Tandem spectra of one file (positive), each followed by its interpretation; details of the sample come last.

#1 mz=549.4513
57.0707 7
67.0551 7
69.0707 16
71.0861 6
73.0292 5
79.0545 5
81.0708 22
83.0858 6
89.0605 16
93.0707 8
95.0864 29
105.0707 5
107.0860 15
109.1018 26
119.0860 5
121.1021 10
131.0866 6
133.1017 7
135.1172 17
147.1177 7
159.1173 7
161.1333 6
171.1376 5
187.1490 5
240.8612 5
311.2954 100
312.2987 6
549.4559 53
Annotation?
Fragments with one fitting formula: 161.1333 C12H17+, 159.1173 C12H15+, 147.1177 C11H15+, 135.1172 C10H15+, 133.1017 C10H13+, 119.0860 C9H11+, 109.1018 C8H13+, 107.0860 C8H11+, 105.0707 C8H9+, 95.0864 C7H11+, 93.0707 C7H9+, 89.0605 C4H9O2+, 83.0858 C6H11+, 71.0861 C5H11+. Commonly read as 89.0605 (polyethylene glycol unit), though other structures fit. Elutes at 8.6 min.

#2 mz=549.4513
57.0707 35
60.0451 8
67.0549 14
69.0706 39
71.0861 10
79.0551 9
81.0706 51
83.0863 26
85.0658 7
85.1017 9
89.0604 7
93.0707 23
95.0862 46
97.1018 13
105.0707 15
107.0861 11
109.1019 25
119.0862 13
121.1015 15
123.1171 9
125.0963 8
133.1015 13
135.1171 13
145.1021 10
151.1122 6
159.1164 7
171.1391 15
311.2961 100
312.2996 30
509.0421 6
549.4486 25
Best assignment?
Fragments with one fitting formula: 151.1122 C10H15O+, 145.1021 C11H13+, 135.1171 C10H15+, 133.1015 C10H13+, 125.0963 C8H13O+, 123.1171 C9H15+, 119.0862 C9H11+, 109.1019 C8H13+, 107.0861 C8H11+, 105.0707 C8H9+, 97.1018 C7H13+, 95.0862 C7H11+, 93.0707 C7H9+, 89.0604 C4H9O2+, 85.1017 C6H13+, 83.0863 C6H11+, 81.0706 C6H9+, 71.0861 C5H11+, 69.0706 C5H9+, 67.0549 C5H7+, 60.0451 C2H6NO+. Elutes at 8.6 min.

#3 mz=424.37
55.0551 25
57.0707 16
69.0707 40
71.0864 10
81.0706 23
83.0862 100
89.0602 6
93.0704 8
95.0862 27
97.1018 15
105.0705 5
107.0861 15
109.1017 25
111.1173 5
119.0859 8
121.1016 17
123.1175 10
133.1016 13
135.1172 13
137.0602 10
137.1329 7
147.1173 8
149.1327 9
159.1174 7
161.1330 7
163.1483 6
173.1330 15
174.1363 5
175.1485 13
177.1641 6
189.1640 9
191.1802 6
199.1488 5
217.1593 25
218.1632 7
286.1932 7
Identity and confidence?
Fragments with one fitting formula: 173.1330 C13H17+, 163.1483 C12H19+, 161.1330 C12H17+, 159.1174 C12H15+, 149.1327 C11H17+, 147.1173 C11H15+, 137.1329 C10H17+, 137.0602 C8H9O2+, 135.1172 C10H15+, 133.1016 C10H13+, 123.1175 C9H15+, 119.0859 C9H11+, 111.1173 C8H15+, 109.1017 C8H13+, 107.0861 C8H11+, 105.0705 C8H9+, 97.1018 C7H13+, 95.0862 C7H11+, 93.0704 C7H9+, 89.0602 C4H9O2+, 83.0862 C6H11+, 81.0706 C6H9+, 69.0707 C5H9+. Elutes at 8.6 min.

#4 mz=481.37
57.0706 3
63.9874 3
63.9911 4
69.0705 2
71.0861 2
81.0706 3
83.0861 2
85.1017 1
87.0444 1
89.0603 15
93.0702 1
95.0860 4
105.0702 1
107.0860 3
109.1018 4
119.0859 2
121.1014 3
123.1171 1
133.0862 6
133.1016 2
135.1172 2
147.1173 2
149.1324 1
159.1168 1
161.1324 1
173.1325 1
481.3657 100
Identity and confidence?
Fragments with one fitting formula: 173.1325 C13H17+, 161.1324 C12H17+, 159.1168 C12H15+, 149.1324 C11H17+, 147.1173 C11H15+, 135.1172 C10H15+, 133.1016 C10H13+, 133.0862 C6H13O3+, 123.1171 C9H15+, 119.0859 C9H11+, 109.1018 C8H13+, 107.0860 C8H11+, 105.0702 C8H9+, 95.0860 C7H11+, 93.0702 C7H9+, 89.0603 C4H9O2+, 85.1017 C6H13+, 83.0861 C6H11+, 81.0706 C6H9+, 71.0861 C5H11+, 69.0705 C5H9+, 57.0706 C4H9+. Commonly read as 133.0862 (polyethylene glycol unit), 89.0603 (polyethylene glycol unit), though other structures fit. Elutes at 8.5 min.

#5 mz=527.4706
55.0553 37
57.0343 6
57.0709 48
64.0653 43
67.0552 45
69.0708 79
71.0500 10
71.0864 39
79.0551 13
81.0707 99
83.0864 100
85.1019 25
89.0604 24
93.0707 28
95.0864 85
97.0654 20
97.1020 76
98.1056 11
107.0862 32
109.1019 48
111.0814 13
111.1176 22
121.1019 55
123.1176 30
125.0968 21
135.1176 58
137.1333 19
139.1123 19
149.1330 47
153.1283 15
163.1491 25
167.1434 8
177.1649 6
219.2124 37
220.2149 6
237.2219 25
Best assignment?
Fragments with one fitting formula: 167.1434 C11H19O+, 163.1491 C12H19+, 153.1283 C10H17O+, 149.1330 C11H17+, 139.1123 C9H15O+, 137.1333 C10H17+, 135.1176 C10H15+, 125.0968 C8H13O+, 123.1176 C9H15+, 111.1176 C8H15+, 109.1019 C8H13+, 107.0862 C8H11+, 97.1020 C7H13+, 97.0654 C6H9O+, 93.0707 C7H9+, 89.0604 C4H9O2+, 85.1019 C6H13+. Commonly read as 89.0604 (polyethylene glycol unit), though other structures fit. Elutes at 8.6 min.

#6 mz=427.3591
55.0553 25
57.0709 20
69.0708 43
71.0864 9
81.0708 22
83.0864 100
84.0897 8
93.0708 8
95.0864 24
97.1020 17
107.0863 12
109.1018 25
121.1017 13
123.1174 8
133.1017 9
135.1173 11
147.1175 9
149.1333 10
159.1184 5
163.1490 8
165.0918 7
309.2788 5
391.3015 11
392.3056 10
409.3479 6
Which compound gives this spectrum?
Fragments with one fitting formula: 165.0918 C10H13O2+, 163.1490 C12H19+, 149.1333 C11H17+, 147.1175 C11H15+, 135.1173 C10H15+, 133.1017 C10H13+, 123.1174 C9H15+, 109.1018 C8H13+, 107.0863 C8H11+, 97.1020 C7H13+, 95.0864 C7H11+. Elutes at 8.6 min.

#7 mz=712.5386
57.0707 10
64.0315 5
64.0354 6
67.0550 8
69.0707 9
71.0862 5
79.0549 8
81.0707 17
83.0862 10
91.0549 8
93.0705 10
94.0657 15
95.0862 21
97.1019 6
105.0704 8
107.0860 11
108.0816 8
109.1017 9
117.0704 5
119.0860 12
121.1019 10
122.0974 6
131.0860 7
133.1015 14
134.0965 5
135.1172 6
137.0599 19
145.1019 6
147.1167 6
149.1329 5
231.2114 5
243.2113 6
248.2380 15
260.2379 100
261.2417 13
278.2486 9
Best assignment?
Fragments with one fitting formula: 147.1167 C11H15+, 145.1019 C11H13+, 135.1172 C10H15+, 133.1015 C10H13+, 131.0860 C10H11+, 119.0860 C9H11+, 109.1017 C8H13+, 108.0816 C7H10N+, 107.0860 C8H11+, 105.0704 C8H9+, 97.1019 C7H13+, 95.0862 C7H11+, 94.0657 C6H8N+, 93.0705 C7H9+, 91.0549 C7H7+, 83.0862 C6H11+, 81.0707 C6H9+, 79.0549 C6H7+, 71.0862 C5H11+, 69.0707 C5H9+, 67.0550 C5H7+. Elutes at 8.6 min.

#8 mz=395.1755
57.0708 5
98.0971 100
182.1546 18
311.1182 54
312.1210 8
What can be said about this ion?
Fragments with one fitting formula: 98.0971 C6H12N+. Elutes at 8.6 min.

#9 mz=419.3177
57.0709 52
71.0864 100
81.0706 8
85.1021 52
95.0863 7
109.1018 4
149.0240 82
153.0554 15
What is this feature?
Fragments with one fitting formula: 153.0554 C8H9O3+, 95.0863 C7H11+, 81.0706 C6H9+. Elutes at 8.6 min.

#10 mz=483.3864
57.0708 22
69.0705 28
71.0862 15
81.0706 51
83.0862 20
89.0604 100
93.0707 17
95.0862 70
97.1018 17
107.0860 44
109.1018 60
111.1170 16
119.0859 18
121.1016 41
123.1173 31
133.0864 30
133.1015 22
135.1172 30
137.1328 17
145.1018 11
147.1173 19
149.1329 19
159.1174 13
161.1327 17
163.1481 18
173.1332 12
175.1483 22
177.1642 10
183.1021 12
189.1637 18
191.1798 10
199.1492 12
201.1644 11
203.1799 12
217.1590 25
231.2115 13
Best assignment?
Fragments with one fitting formula: 173.1332 C13H17+, 163.1481 C12H19+, 161.1327 C12H17+, 159.1174 C12H15+, 149.1329 C11H17+, 147.1173 C11H15+, 145.1018 C11H13+, 137.1328 C10H17+, 135.1172 C10H15+, 133.1015 C10H13+, 133.0864 C6H13O3+, 123.1173 C9H15+, 119.0859 C9H11+, 111.1170 C8H15+, 109.1018 C8H13+, 107.0860 C8H11+, 97.1018 C7H13+, 95.0862 C7H11+, 93.0707 C7H9+, 89.0604 C4H9O2+, 83.0862 C6H11+, 81.0706 C6H9+, 71.0862 C5H11+, 69.0705 C5H9+. Commonly read as 133.0864 (polyethylene glycol unit), 89.0604 (polyethylene glycol unit), though other structures fit. Elutes at 8.5 min.

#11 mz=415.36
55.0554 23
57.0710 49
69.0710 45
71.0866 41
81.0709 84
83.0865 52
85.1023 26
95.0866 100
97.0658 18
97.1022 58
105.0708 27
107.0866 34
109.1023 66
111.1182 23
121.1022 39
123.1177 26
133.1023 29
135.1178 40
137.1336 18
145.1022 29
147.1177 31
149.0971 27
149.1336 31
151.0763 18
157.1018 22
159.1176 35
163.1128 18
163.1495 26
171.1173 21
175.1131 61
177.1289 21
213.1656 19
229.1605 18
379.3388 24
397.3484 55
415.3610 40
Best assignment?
Fragments with one fitting formula: 171.1173 C13H15+, 159.1176 C12H15+, 157.1018 C12H13+, 151.0763 C9H11O2+, 147.1177 C11H15+, 123.1177 C9H15+. Elutes at 8.5 min.

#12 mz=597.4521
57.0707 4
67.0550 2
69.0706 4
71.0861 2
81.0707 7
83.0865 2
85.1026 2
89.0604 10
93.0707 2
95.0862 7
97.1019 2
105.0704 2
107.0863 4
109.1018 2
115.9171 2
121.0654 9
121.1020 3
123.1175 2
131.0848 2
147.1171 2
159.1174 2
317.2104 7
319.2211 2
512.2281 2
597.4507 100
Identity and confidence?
Fragments with one fitting formula: 159.1174 C12H15+, 147.1171 C11H15+, 123.1175 C9H15+, 121.0654 C8H9O+, 109.1018 C8H13+, 107.0863 C8H11+, 105.0704 C8H9+, 97.1019 C7H13+, 95.0862 C7H11+, 93.0707 C7H9+, 89.0604 C4H9O2+, 81.0707 C6H9+, 71.0861 C5H11+, 69.0706 C5H9+, 67.0550 C5H7+. Commonly read as 89.0604 (polyethylene glycol unit), though other structures fit. Elutes at 8.6 min.

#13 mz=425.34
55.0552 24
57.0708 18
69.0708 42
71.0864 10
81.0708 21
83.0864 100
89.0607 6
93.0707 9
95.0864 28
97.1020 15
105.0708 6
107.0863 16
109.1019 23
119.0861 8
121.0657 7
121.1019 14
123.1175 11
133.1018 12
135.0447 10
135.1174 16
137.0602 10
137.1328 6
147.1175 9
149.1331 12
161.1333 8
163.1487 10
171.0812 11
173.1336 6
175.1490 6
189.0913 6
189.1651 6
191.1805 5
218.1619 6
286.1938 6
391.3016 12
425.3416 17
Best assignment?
Fragments with one fitting formula: 163.1487 C12H19+, 161.1333 C12H17+, 149.1331 C11H17+, 147.1175 C11H15+, 137.1328 C10H17+, 137.0602 C8H9O2+, 135.1174 C10H15+, 133.1018 C10H13+, 123.1175 C9H15+, 121.0657 C8H9O+, 119.0861 C9H11+, 109.1019 C8H13+, 107.0863 C8H11+, 105.0708 C8H9+, 97.1020 C7H13+, 93.0707 C7H9+. Elutes at 8.6 min.

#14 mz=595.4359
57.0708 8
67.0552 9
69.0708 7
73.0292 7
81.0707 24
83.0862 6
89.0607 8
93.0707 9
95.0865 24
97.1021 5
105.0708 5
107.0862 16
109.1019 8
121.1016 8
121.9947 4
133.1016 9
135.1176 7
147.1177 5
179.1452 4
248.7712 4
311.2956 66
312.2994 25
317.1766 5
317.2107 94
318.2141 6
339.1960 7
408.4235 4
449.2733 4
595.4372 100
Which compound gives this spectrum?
Fragments with one fitting formula: 135.1176 C10H15+, 133.1016 C10H13+, 109.1019 C8H13+, 107.0862 C8H11+, 93.0707 C7H9+, 83.0862 C6H11+, 81.0707 C6H9+, 73.0292 C3H5O2+. Elutes at 8.5 min.

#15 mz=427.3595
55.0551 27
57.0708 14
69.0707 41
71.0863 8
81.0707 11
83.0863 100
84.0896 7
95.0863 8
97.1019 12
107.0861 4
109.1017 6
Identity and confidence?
Fragments with one fitting formula: 109.1017 C8H13+, 97.1019 C7H13+, 95.0863 C7H11+, 83.0863 C6H11+, 81.0707 C6H9+, 71.0863 C5H11+. Elutes at 8.5 min.

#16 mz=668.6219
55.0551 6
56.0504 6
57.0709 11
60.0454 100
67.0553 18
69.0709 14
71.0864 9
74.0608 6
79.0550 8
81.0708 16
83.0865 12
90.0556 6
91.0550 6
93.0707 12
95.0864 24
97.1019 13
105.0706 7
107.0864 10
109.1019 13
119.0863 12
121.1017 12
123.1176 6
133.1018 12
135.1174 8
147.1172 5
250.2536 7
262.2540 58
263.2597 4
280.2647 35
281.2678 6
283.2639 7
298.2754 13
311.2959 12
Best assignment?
Fragments with one fitting formula: 135.1174 C10H15+, 133.1018 C10H13+, 123.1176 C9H15+, 119.0863 C9H11+, 109.1019 C8H13+, 107.0864 C8H11+, 105.0706 C8H9+, 97.1019 C7H13+, 93.0707 C7H9+, 91.0550 C7H7+, 90.0556 C3H8NO2+, 79.0550 C6H7+, 74.0608 C3H8NO+. Elutes at 8.6 min.

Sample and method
Organism or sample type: Euphorbiaceae
Acquired on: Q-Exactive Plus
Preparation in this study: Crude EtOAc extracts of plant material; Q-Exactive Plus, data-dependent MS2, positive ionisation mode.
Method: Q-Exactive Plus, ddMS2, positive mode
Material: plant crude extract
Extract: ethyl acetate
Setting: New Caledonia
Title: New Caledonian Euphorbiaceae part1
